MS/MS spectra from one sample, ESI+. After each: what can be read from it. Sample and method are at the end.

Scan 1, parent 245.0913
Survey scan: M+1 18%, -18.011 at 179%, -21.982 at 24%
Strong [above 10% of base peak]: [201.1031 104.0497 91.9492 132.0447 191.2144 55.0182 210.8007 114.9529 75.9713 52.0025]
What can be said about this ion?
Ion formula probably C13H13N2O3+. This scan alone may not settle the call. Much of the strong signal is not assigned to this ion. Elutes at 1.7 min. Energy setting: 53.

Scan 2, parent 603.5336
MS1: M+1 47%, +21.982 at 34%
Weak [below 10%]: [93.0703 [C7H9+] 65.0391 [C5H5+] 95.0494 [C6H7O+] 71.0856 [C5H11+]]
Strong [above 10% of base peak]: [603.5358 [C39H71O4+ precursor] 67.0546 [C5H7+] 55.0548 [C4H7+] 81.0701 [C6H9+] 79.0545 [C6H7+] 57.0704 [C4H9+] 95.0859 [C7H11+] 91.0544 [C7H7+] 91.9499 69.0701 [C5H9+]]
What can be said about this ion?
Ion formula probably C39H71O4+. Estimated probability 0.81. Elutes at 7.1 min. Energy setting: 53.

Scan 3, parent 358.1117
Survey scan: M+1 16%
Strong [above 10% of base peak]: [91.0546 [C7H7+] 95.0493 [C6H7O+] 119.0491 [C8H7O+] 91.9501 188.9250 136.0771 [C8H10NO+] 107.0496 [C7H7O+] 182.0810 [C9H12NO3+] 124.1497 268.9179 123.0444 [C7H7O2+] 358.1159 [C15H20NO9+ precursor] 276.7596 85.0288 [C4H5O2+]]
What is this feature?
C15H20NO9+; most likely C15H19NO9 as [M+H]+. No structure assigned. Estimated probability 0.88. Elutes at 14.0 min. Energy setting: 53.
Possible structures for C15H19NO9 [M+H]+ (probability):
- NC(Cc1ccc(OC2OC(C(=O)O)C(O)C(O)C2O)cc1)C(=O)O (in silico), p=19%
- other, p=81%

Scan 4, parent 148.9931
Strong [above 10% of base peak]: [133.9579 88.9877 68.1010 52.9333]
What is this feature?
Reads as inorganic or metal-containing ion. Estimated probability 0.65. Elutes at 31.9 min. Energy setting: 53.

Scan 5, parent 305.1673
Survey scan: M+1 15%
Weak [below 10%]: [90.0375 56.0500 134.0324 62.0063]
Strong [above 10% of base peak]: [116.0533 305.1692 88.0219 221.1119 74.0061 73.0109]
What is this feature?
Candidate ion formulas, none certain: C17H25N2OS+ (90% of fragment height). The first would be C17H24N2OS as [M+H]+. If C17H25N2OS+: peaks explained: 221.1119 C12H17N2S+, 116.0533 C5H10NS+, 90.0375 C3H8NS+, 88.0219 C3H6NS+, 74.0061 C2H4NS+, 73.0109 C3H5S+, 56.0500 C3H6N+. Elutes at 3.7 min. Energy setting: 53.

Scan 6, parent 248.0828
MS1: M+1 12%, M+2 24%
Weak [below 10%]: [98.9999 [C5H4Cl+] 139.0063]
Strong [above 10% of base peak]: [125.0157 [C7H6Cl+] 207.0577 [C12H12ClO+] 128.0624 [C10H8+•] 89.0388 [C7H5+] 153.0704 [C12H9+] 138.9950 [C7H4ClO+] 67.0546 [C5H7+] 163.0314 [C10H8Cl+] 115.0546 [C9H7+] 129.0703 [C10H9+] 152.0625 [C12H8+•] 154.0781 [C12H10+•]]
Annotation?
Ion formula probably C14H15ClNO+. Another ion of the same compound would help confirm this. Estimated probability 0.89. Elutes at 2.0 min. Energy setting: 53.

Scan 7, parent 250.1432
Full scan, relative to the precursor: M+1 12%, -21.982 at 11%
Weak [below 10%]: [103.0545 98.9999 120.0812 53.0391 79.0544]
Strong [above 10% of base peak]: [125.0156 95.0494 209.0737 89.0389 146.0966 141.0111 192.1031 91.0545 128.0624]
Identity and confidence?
Ion formula probably C14H20NO3+. Much of the strong signal is not assigned to this ion. Elutes at 6.4 min. Energy setting: 53.

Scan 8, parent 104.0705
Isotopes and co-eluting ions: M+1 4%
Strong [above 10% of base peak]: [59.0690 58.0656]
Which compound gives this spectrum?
C4H10NO2+; most likely C4H9NO2 as [M+H]+. No structure assigned. Much of the strong signal is not assigned to this ion. Elutes at 10.4 min. Energy setting: 53.

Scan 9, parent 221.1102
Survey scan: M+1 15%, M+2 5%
Weak [below 10%]: [73.0106 [C3H5S+] 120.0808 [C8H10N+] 106.0654 [C7H8N+] 79.0546 [C6H7+] 62.0063 [CH4NS+] 95.0496 147.0923 [C9H11N2+] 129.1192]
Strong [above 10% of base peak]: [221.1112 [C12H17N2S+ precursor] 90.0376 [C3H8NS+] 71.9906 [C2H2NS+] 105.0702 [C8H9+] 164.0535 [C9H10NS+] 103.0545 [C8H7+]]
Identity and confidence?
Tentatively Xylazine, Cc1cccc(C)c1NC1=NCCCS1 (C12H16N2S, [M+H]+). Class: Benzene and substituted derivatives. Estimated probability 0.52. Elutes at 11.8 min. Energy setting: 53.
Possible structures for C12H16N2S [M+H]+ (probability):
- Xylazine, Cc1cccc(C)c1NC1=NCCCS1, p=52%
- other, p=48%

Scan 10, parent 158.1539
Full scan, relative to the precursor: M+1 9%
Weak [below 10%]: [85.0650 [C5H9O+] 81.0701 [C6H9+] 67.0546 [C5H7+] 123.1172 [C9H15+] 102.0918 55.0548]
Strong [above 10% of base peak]: [58.0656 [C3H8N+] 158.1545 [C9H20NO+ precursor] 57.0705 [C4H9+]]
What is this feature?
[M+H]+ of C9H19NO, probably 2,2,6,6-Tetramethyl-4-piperidinol, CC1(C)CC(O)CC(C)(C)N1. Estimated probability 0.75. Elutes at 7.6 min. Energy setting: 53.
Possible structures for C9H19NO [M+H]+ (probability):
- 2,2,6,6-Tetramethyl-4-piperidinol, CC1(C)CC(O)CC(C)(C)N1, p=75%
- other, p=25%

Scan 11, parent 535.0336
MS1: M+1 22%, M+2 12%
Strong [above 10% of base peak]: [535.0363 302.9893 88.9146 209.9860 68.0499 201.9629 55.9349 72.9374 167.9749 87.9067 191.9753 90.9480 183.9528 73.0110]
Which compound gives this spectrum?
Reads as inorganic or metal-containing ion. Estimated probability 0.80. Elutes at 1.5 min. Energy setting: 53.

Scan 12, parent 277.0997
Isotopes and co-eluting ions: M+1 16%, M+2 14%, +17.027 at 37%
Strong [above 10% of base peak]: [102.0377 [C4H8NS+] 91.0543 [C7H7+] 79.0544 [C6H7+] 95.0495 [C6H7O+] 277.1014 [C14H17N2O2S+ precursor] 105.0704 [C8H9+] 103.0546 [C8H7+] 74.0063 [C2H4NS+] 91.9519 67.0544 [C5H7+] 75.0264 [C3H7S+] 55.0548 [C4H7+] 107.0857 [C8H11+] 93.0702 [C7H9+]]
Identity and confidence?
C14H17N2O2S+; most likely C14H16N2O2S as [M+H]+. No structure assigned. Class: Azolidines. This scan alone may not settle the call. Estimated probability 0.93. Elutes at 1.0 min. Energy setting: 53.

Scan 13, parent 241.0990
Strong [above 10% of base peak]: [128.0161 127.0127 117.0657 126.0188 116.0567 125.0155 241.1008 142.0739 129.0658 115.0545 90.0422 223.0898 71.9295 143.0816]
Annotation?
Unassigned. The spectrum may be mixed. Elutes at 6.8 min. Energy setting: 53.

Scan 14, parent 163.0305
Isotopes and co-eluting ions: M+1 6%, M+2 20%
Weak [below 10%]: [119.0496 145.0652 98.9999 [C5H4Cl+] 155.0609]
Strong [above 10% of base peak]: [128.0625 [C10H8+•] 102.0468 [C8H6+•] 125.0157 [C7H6Cl+] 129.0703 130.0782 115.0546 [C9H7+] 75.0232 89.0389 [C7H5+] 129.0452 101.0390 [C8H5+]]
What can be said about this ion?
C10H8Cl+; most likely C10H7Cl as [M+H]+. No structure assigned. This scan alone may not settle the call. Estimated probability 0.92. Elutes at 4.1 min. Energy setting: 53.
Possible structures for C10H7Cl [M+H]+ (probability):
- 1-Chloronaphthalene, Clc1cccc2ccccc12, p=30%
- 2-Chloronaphthalene, Clc1ccc2ccccc2c1, p=9%
- other, p=61%

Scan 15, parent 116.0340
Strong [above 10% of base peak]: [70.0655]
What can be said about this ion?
The ion is C4H6NO3+. Another ion of the same compound would help confirm this. Much of the strong signal is not assigned to this ion. The spectrum may be mixed. Elutes at 12.3 min. Energy setting: 53.

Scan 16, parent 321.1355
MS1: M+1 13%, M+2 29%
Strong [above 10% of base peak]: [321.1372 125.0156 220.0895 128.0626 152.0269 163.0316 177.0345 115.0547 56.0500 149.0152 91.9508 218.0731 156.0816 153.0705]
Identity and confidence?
Candidate ion formulas, none certain: C17H22ClN2O2+ (71% of fragment height). The first would be C17H21ClN2O2 as [M+H]+. If C17H22ClN2O2+: assigned ions: 220.0895 C13H15ClN+, 218.0731 C13H13ClN+, 163.0316 C10H8Cl+, 156.0816 C11H10N+, 153.0705 C12H9+, 152.0269 C8H7ClN+, 149.0152 C9H6Cl+, 125.0156 C7H6Cl+, 115.0547 C9H7+, 56.0500 C3H6N+. Elutes at 7.5 min. Energy setting: 53.

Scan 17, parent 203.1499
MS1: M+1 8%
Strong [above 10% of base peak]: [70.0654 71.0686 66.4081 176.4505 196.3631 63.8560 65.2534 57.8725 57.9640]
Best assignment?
C8H19N4O2+; most likely C8H18N4O2 as [M+H]+. No structure assigned. Much of the strong signal is not assigned to this ion. Elutes at 15.0 min. Energy setting: 53.

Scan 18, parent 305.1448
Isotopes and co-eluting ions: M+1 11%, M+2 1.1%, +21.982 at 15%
Weak [below 10%]: [288.1204 [C11H18N3O6+] 159.0769 [C6H11N2O3+] 176.1038 [C6H14N3O3+] 96.0448 [C5H6NO+] 114.0552 [C5H8NO2+] 130.0506 [C5H8NO3+] 91.9486 252.7983]
Strong [above 10% of base peak]: [70.0654 [C4H8N+] 84.0447 [C4H6NO+] 113.0713 [C5H9N2O+] 56.0500 [C3H6N+] 305.1466 [C11H21N4O6+ precursor]]
What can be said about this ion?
[M+H]+ of C11H20N4O6, probably gamma-glutamylcitrulline, NC(=O)NCCCC(NC(=O)CCC(N)C(=O)O)C(=O)O. Class: Carboxylic acids and derivatives. Estimated probability 0.74. Elutes at 13.0 min. Energy setting: 53.
Possible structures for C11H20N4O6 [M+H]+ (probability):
- gamma-glutamylcitrulline, NC(=O)NCCCC(NC(=O)CCC(N)C(=O)O)C(=O)O, p=74%
- other, p=26%

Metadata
Organism or sample type: Rattus norvegicus
Acquired on: Thermo Q Exactive Orbitrap
Preparation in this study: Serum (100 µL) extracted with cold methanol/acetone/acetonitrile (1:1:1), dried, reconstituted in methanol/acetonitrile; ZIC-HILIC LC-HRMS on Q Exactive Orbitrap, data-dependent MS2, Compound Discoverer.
Sample: material: serum; health: control (group housed); treatment: fluoxetine; time: 3 weeks treatment; dose: 15 mg/kg/day
Study: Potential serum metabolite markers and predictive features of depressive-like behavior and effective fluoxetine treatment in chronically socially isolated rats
